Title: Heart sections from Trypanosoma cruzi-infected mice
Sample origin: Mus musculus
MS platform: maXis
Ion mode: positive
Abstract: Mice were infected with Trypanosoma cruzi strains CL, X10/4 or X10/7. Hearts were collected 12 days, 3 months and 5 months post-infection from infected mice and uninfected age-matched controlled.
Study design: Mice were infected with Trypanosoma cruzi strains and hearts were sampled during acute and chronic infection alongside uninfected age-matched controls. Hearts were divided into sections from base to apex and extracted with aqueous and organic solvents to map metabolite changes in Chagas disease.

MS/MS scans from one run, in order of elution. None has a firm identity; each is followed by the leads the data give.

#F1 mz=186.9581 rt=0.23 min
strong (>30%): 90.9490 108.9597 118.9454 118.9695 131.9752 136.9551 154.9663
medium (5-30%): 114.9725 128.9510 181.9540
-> Likely inorganic or metal-containing ion. A better scan would help confirm this. Estimated probability 0.78.

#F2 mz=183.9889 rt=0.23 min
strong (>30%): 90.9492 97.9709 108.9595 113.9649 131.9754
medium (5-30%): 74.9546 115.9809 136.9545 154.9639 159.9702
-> Likely inorganic or metal-containing ion. Estimated probability 0.80.

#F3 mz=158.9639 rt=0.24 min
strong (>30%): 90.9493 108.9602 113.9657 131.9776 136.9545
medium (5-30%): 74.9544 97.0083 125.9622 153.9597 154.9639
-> Likely inorganic or metal-containing ion. Estimated probability 0.80.

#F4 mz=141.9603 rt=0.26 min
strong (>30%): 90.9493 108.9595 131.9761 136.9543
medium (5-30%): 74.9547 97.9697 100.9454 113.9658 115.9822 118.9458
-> Likely inorganic or metal-containing ion. Estimated probability 0.80.

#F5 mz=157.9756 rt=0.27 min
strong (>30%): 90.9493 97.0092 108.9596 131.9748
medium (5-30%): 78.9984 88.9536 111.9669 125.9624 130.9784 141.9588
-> Likely inorganic or metal-containing ion. A better scan would help confirm this. Estimated probability 0.78.

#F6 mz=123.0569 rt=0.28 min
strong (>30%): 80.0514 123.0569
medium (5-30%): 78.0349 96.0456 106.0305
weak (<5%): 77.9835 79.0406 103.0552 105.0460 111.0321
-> Mass differences fit HCN to 96.0456, HNCO to 80.0514, CH3NO to 78.0349.

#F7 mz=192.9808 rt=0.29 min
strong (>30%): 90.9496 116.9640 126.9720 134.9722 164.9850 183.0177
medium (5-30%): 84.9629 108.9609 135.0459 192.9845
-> Likely inorganic or metal-containing ion. A better scan would help confirm this. Estimated probability 0.78.

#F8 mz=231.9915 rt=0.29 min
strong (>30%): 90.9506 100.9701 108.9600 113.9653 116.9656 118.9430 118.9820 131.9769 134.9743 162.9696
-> Likely inorganic or metal-containing ion. A better scan would help confirm this. Estimated probability 0.78.

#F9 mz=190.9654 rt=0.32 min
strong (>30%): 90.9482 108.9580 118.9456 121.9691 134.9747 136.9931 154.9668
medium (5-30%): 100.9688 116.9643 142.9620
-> Likely inorganic or metal-containing ion. A better scan would help confirm this. Estimated probability 0.78.

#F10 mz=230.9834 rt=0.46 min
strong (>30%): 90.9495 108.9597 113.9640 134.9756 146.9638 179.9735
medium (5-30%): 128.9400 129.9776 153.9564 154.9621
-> Likely inorganic or metal-containing ion. A better scan would help confirm this. Estimated probability 0.78.

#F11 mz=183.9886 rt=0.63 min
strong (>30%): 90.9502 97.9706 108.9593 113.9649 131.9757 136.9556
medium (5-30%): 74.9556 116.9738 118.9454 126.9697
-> Likely inorganic or metal-containing ion. Estimated probability 0.80.

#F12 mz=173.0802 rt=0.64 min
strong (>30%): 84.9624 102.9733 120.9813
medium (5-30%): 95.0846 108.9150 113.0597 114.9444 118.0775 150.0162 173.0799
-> Likely inorganic or metal-containing ion. Estimated probability 0.80.

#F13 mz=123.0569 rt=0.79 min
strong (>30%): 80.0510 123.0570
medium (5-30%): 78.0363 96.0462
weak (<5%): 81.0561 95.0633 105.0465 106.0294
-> Mass differences fit HCN to 96.0462, HNCO to 80.0510.

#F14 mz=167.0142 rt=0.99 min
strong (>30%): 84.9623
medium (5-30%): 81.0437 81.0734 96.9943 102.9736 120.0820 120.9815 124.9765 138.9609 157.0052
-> Likely inorganic or metal-containing ion. A better scan would help confirm this. Estimated probability 0.78.

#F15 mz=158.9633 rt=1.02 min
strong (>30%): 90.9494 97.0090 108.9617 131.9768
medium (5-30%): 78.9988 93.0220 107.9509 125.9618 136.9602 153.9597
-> Likely inorganic or metal-containing ion. Estimated probability 0.80.

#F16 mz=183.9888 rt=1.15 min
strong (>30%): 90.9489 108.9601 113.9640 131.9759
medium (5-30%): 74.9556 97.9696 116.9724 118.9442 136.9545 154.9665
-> Likely inorganic or metal-containing ion. Estimated probability 0.80.

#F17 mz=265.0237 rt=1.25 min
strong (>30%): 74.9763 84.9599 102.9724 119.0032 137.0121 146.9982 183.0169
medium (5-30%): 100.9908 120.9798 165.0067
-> Mass differences fit C6H10O5 to 102.9724, C6H12O6 to 84.9599.

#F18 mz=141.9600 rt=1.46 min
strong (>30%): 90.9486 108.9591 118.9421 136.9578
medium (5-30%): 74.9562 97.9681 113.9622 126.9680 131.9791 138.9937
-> Likely inorganic or metal-containing ion. Estimated probability 0.80.

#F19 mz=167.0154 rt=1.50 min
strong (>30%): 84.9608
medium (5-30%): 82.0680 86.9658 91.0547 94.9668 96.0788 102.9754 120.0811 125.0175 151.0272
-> Likely inorganic or metal-containing ion. A better scan would help confirm this. Estimated probability 0.71.

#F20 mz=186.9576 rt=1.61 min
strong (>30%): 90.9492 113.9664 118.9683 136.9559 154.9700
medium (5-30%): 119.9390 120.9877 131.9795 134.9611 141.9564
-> Likely inorganic or metal-containing ion. A better scan would help confirm this. Estimated probability 0.78.

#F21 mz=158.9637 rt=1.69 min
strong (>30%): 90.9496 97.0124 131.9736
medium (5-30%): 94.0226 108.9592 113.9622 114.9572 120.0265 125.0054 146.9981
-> Likely inorganic or metal-containing ion. A better scan would help confirm this. Estimated probability 0.73.

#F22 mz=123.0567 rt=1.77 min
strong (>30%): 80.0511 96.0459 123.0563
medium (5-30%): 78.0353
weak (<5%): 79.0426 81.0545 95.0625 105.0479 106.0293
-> Mass differences fit HCN to 96.0459, HNCO to 80.0511, CH3NO to 78.0353. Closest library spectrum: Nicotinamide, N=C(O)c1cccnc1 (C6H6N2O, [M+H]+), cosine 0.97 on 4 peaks; too weak to name it.

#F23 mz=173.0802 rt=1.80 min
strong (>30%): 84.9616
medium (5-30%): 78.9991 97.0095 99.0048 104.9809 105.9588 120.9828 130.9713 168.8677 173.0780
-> Likely inorganic or metal-containing ion. A better scan would help confirm this. Estimated probability 0.78.

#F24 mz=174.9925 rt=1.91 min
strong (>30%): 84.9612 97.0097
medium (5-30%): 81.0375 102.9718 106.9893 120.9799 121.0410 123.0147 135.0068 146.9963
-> Likely inorganic or metal-containing ion. Estimated probability 0.80.

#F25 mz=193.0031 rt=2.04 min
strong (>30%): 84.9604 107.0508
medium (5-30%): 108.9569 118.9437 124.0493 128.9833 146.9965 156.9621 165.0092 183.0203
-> Mass differences fit CO to 165.0092, CH2O2 to 146.9965.

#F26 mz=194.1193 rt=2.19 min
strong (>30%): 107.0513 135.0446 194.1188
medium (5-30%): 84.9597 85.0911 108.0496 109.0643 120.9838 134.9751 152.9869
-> Ion formula C11H16NO2+; adduct and structure open. A better scan would help confirm this.

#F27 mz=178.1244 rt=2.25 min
strong (>30%): 91.0559 [C7H7+ (loss of C4H9NO)]
medium (5-30%): 92.0583 119.0512 178.1231 [C11H16NO+ (precursor)]
weak (<5%): 90.9514 107.9516 108.9530 114.9524 122.0240 128.9576
-> Ion formula C11H16NO+; adduct and structure open. A better scan would help confirm this. Estimated probability 0.93.
Structure candidates for C11H16NO [M]+, most likely first: (2-formylphenyl)methyl-trimethylazanium, C[N+](C)(C)Cc1ccccc1C=O: 31%; (4-formylphenyl)methyl-trimethylazanium, C[N+](C)(C)Cc1ccc(C=O)cc1: 20%; trimethyl-(2-oxo-1-phenylethyl)azanium, C[N+](C)(C)C(C=O)c1ccccc1: 4%; trimethyl(phenacyl)azanium, C[N+](C)(C)CC(=O)c1ccccc1: 4%; none of these: 41%

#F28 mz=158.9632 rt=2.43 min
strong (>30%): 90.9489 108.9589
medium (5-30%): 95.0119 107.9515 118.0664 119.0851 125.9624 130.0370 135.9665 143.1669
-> Likely inorganic or metal-containing ion. A better scan would help confirm this. Estimated probability 0.68.

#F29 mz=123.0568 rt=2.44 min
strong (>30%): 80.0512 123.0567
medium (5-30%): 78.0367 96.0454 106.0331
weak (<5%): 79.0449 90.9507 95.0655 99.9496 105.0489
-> Mass differences fit HCN to 96.0454, HNCO to 80.0512.

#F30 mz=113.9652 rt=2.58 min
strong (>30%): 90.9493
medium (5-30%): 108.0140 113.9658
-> Reads as iron adduct ion (FeC2H4NO+). A better scan would help confirm this. Estimated probability 0.94.
